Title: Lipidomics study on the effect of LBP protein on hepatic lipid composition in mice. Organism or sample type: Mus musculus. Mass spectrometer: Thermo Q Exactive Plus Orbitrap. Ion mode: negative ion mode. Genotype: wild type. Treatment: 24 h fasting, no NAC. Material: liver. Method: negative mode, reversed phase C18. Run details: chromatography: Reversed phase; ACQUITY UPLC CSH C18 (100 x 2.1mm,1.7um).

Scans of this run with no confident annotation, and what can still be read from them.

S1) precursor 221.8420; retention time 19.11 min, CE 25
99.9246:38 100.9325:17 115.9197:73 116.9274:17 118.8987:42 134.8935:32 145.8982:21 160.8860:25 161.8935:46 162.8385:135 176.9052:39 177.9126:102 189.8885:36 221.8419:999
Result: Reads as inorganic or metal-containing ion. Estimated probability 0.80.

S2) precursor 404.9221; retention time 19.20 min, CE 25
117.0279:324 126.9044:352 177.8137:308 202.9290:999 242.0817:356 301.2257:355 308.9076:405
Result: Reads as inorganic or metal-containing ion. Estimated probability 0.65.

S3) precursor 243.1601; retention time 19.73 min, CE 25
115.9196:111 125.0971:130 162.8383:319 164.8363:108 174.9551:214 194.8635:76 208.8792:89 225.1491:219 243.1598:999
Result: Losses from the precursor: H2O to 225.1491. No confident formula. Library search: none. The spectrum may be mixed.

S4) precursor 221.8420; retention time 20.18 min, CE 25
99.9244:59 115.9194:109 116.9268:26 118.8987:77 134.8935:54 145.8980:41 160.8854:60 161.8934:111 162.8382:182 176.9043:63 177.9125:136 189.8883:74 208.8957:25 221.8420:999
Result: Reads as inorganic or metal-containing ion. Estimated probability 0.80.

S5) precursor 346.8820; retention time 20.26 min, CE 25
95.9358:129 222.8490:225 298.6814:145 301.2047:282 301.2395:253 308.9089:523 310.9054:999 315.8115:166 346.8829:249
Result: Reads as inorganic or metal-containing ion. Estimated probability 0.80.

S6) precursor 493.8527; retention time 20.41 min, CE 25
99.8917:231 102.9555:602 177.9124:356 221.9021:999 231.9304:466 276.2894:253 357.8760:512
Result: Reads as inorganic or metal-containing ion. Estimated probability 0.65.

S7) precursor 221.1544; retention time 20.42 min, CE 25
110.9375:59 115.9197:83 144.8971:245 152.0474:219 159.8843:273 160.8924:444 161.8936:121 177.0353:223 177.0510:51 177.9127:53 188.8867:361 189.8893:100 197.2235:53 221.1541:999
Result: The ion is C14H21O2-. May be an in-source fragment. Some main peaks are unassigned, so the spectrum may be mixed. The spectrum may be mixed.

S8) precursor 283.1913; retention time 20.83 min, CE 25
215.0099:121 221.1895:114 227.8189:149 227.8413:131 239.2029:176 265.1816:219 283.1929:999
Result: The ion is C16H27O4-. A better scan would help confirm this. The spectrum may be mixed.

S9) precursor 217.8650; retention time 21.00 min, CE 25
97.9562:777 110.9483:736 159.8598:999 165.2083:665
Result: Reads as inorganic or metal-containing ion. Estimated probability 0.65.

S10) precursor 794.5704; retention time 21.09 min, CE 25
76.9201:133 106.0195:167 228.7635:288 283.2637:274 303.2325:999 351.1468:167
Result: Best ion formula, uncertain: C45H81NO8P-. Likely class: Glycerophospholipids. Estimated probability 0.72.
Peak formulas, by exact mass: 351.1468: C21H21NO4-•; 303.2325: C20H31O2-; 283.2637: C18H35O2-

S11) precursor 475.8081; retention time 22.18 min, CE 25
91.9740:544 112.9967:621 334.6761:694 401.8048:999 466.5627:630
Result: Reads as inorganic or metal-containing ion. Estimated probability 0.65.

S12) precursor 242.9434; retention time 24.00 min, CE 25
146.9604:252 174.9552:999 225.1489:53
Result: Reads as inorganic or metal-containing ion. A better scan would help confirm this. Estimated probability 0.78.

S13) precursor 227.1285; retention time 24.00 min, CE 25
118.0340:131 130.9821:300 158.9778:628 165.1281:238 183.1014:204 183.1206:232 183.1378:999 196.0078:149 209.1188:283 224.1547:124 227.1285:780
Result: Losses from the precursor: CO2 to 183.1378. No confident formula. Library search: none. The spectrum may be mixed.
